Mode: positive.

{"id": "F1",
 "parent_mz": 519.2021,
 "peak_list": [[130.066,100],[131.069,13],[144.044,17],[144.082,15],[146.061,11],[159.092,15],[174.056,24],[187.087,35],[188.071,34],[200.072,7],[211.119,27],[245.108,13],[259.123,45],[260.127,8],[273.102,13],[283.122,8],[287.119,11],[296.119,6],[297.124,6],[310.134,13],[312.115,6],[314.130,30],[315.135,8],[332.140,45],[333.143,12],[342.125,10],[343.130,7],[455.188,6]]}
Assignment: Small ions: 159.092 C10H11N2+, 130.066 C9H8N+. Often a marker: 159.092 (tryptophan immonium), 130.066 (indole methylene); isomers are possible. RT = 920 s

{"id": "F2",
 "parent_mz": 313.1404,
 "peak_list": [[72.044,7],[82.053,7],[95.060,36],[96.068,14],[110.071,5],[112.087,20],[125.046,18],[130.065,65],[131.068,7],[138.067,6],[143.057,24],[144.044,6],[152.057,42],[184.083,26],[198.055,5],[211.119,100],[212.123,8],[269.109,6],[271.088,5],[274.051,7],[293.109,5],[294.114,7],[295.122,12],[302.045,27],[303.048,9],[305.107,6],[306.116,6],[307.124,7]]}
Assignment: Ion formula probably C17H22NaO4+. Another ion of the same compound would help confirm this. Some main peaks are unassigned, so the spectrum may be mixed. RT = 922 s

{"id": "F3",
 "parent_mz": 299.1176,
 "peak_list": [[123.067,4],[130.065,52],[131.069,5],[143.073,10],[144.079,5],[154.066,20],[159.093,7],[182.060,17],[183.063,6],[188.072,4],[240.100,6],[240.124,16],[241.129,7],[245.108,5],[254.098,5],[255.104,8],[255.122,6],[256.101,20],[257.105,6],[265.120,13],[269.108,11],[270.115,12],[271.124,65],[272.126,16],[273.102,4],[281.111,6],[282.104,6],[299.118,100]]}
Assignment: Ion C20H15N2O+, likely [M+H]+ of C20H14N2O; structure open. Confidence 0.83. RT = 923 s.
Possible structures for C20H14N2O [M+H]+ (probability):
  O=C1Cc2c([nH]c3ccccc23)C=Cc2c1[nH]c1ccccc21 (in silico) 9%
  O=C1C(=Cc2c[nH]c3ccccc23)Cc2c1[nH]c1ccccc21 (in silico) 3%
  none of these 88%
Peaks:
  m/z 130.065 C9H8N+
  m/z 143.073 C10H9N+•
  m/z 154.066 C11H8N+
  m/z 182.060 C12H8NO+
  m/z 245.108 C17H13N2+ loss of C3H2O
  m/z 255.104 C19H13N+•
  m/z 256.101 C18H12N2+•
  m/z 269.108 C19H13N2+ loss of CH2O
  m/z 270.115 C19H14N2+•
  m/z 271.124 C19H15N2+ loss of CO
  m/z 273.102 C18H13N2O+ loss of C2H2
  m/z 299.118 C20H15N2O+ (precursor)

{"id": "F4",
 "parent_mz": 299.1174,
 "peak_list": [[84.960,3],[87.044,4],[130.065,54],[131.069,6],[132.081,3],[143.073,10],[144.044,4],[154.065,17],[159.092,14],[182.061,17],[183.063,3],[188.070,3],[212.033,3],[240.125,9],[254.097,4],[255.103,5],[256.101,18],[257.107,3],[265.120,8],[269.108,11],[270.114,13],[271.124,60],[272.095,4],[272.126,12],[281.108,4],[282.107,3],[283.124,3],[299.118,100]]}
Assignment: Ion C20H15N2O+, likely [M+H]+ of C20H14N2O; structure open. Confidence 0.84. RT = 924 s.
Possible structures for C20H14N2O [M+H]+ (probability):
  O=C1Cc2c([nH]c3ccccc23)C=Cc2c1[nH]c1ccccc21 (in silico) 9%
  O=C1C(=Cc2c[nH]c3ccccc23)Cc2c1[nH]c1ccccc21 (in silico) 3%
  none of these 88%
Peaks:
  m/z 130.065 C9H8N+
  m/z 143.073 C10H9N+•
  m/z 144.044 C9H6NO+
  m/z 154.065 C11H8N+
  m/z 182.061 C12H8NO+
  m/z 254.097 C19H12N+ loss of CH3NO
  m/z 257.107 C18H13N2+ loss of C2H2O
  m/z 269.108 C19H13N2+ loss of CH2O
  m/z 271.124 C19H15N2+ loss of CO
  m/z 281.108 C20H13N2+ loss of H2O
  m/z 299.118 C20H15N2O+ (precursor)

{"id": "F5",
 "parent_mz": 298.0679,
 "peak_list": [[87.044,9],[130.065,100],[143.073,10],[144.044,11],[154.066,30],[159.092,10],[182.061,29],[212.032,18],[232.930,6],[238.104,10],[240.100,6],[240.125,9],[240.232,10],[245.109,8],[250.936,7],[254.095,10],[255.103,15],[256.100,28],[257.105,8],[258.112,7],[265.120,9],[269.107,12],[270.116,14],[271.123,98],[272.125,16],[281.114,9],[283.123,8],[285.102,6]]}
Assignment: Small ions: 130.065 C9H8N+, 87.044 C4H7O2+. Often a marker: 130.065 (indole methylene); isomers are possible. RT = 928 s

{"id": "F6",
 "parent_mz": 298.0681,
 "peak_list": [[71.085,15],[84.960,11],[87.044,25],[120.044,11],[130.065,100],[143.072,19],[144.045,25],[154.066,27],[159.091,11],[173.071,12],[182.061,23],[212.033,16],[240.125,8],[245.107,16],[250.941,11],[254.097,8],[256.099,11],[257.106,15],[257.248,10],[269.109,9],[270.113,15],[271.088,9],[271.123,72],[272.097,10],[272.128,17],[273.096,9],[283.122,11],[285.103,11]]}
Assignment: Small ions: 154.066 C11H8N+, 130.065 C9H8N+, 87.044 C4H7O2+, 71.085 C5H11+. Often a marker: 130.065 (indole methylene); isomers are possible. RT = 929 s

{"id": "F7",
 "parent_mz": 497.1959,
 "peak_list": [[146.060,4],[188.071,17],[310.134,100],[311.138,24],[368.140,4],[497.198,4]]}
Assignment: No confident match or formula. RT = 935 s

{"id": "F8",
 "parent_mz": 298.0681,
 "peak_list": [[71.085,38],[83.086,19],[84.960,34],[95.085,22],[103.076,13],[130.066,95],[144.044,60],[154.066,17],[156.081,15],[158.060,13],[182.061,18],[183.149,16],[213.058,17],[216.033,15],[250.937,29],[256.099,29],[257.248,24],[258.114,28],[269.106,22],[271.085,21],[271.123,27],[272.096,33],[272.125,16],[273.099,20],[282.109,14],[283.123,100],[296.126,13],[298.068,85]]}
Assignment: Small ions: 156.081 C11H10N+, 130.066 C9H8N+, 103.076 C5H11O2+, 83.086 C6H11+, 71.085 C5H11+. Often a marker: 130.066 (indole methylene); isomers are possible. RT = 935 s

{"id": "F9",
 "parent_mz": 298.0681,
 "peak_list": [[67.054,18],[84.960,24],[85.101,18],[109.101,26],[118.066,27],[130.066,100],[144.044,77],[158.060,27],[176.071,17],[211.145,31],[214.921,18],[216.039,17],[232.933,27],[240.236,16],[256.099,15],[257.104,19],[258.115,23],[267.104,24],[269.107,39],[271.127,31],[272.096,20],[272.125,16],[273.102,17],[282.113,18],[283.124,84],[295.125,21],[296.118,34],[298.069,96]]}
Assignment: Small ions: 67.054 C5H7+. RT = 937 s

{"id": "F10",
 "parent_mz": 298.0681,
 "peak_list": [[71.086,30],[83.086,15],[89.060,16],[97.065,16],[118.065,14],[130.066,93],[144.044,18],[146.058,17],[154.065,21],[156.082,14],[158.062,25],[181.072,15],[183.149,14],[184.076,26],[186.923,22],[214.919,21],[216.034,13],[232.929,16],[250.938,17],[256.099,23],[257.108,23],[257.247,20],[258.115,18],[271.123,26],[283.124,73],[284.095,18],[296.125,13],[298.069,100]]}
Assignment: Small ions: 130.066 C9H8N+, 97.065 C6H9O+, 89.060 C4H9O2+, 83.086 C6H11+, 71.086 C5H11+. Often a marker: 130.066 (indole methylene), 89.060 (polyethylene glycol unit); isomers are possible. RT = 938 s

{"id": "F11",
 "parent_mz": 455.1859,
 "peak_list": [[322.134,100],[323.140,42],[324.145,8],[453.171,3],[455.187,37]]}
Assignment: No annotation. RT = 946 s

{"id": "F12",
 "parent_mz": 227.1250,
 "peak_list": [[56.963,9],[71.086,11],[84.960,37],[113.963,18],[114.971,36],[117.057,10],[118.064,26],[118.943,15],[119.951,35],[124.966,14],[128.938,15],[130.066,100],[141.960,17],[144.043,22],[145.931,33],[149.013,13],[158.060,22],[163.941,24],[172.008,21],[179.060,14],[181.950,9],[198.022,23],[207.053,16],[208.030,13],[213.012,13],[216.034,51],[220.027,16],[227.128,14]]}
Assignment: Ion formula probably C10H20NaO4+. A better scan would help confirm this. Some main peaks are unassigned, so the spectrum may be mixed. RT = 951 s

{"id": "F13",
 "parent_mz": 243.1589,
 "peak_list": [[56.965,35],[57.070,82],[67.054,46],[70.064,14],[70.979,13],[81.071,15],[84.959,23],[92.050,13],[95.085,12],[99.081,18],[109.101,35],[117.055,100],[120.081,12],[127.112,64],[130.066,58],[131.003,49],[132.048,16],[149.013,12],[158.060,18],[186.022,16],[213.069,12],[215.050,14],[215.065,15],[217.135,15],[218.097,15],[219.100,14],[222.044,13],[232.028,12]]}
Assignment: Small ions: 127.112 C8H15O+, 120.081 C8H10N+, 117.055 C5H9O3+, 109.101 C8H13+, 95.085 C7H11+, 92.050 C6H6N+, 67.054 C5H7+, 57.070 C4H9+. RT = 951 s

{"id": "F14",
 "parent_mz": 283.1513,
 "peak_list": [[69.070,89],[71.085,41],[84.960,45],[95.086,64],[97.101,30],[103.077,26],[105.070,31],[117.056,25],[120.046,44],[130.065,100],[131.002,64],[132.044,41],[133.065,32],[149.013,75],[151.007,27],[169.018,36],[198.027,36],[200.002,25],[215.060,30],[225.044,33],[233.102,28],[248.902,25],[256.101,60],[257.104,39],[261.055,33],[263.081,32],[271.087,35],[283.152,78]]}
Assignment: Small ions: 105.070 C8H9+, 97.101 C7H13+, 95.086 C7H11+, 71.085 C5H11+, 69.070 C5H9+. RT = 952 s

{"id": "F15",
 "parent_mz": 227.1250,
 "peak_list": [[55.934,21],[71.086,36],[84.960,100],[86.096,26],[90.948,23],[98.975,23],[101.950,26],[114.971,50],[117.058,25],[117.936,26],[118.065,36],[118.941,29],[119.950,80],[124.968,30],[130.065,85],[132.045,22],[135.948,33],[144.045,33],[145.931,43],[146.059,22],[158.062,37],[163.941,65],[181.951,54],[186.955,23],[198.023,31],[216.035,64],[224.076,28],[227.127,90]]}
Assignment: Small ions: 130.065 C9H8N+, 118.065 C8H8N+, 86.096 C5H12N+, 71.086 C5H11+. Often a marker: 130.065 (indole methylene), 86.096 (leucine or isoleucine immonium); isomers are possible. RT = 953 s

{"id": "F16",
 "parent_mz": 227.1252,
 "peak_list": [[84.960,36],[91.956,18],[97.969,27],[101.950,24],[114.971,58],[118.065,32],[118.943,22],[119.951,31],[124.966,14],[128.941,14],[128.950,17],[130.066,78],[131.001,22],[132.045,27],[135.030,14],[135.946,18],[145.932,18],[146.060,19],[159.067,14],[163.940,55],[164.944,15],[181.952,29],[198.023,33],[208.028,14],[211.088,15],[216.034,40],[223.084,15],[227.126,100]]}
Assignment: Ion formula probably C10H20NaO4+. A better scan would help confirm this. Some main peaks are unassigned, so the spectrum may be mixed. RT = 955 s

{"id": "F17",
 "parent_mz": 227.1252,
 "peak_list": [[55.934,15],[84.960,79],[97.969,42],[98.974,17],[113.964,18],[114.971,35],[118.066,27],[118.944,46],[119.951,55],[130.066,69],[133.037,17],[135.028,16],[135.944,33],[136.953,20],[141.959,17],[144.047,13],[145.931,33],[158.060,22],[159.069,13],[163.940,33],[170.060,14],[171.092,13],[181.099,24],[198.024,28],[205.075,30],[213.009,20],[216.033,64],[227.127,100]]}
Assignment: Not annotated. RT = 957 s

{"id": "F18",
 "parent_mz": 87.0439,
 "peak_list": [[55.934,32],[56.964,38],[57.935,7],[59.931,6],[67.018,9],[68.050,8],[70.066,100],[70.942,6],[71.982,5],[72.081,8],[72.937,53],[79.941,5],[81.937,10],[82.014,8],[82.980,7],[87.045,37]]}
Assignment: Unassigned. RT = 958 s

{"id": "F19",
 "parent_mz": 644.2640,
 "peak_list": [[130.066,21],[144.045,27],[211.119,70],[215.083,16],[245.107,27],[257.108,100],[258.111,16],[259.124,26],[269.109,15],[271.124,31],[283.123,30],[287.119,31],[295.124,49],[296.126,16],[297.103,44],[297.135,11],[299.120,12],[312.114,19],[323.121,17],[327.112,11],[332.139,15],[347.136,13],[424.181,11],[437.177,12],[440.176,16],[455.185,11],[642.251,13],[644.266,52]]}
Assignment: Small ions: 130.066 C9H8N+. Often a marker: 130.066 (indole methylene); isomers are possible. RT = 960 s

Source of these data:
Source: Pseudomonas putida
MS platform: maXis
Preparation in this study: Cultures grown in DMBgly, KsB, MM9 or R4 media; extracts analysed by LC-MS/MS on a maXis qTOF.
Run details: medium: DMBgly; strain: BW11M1
Study: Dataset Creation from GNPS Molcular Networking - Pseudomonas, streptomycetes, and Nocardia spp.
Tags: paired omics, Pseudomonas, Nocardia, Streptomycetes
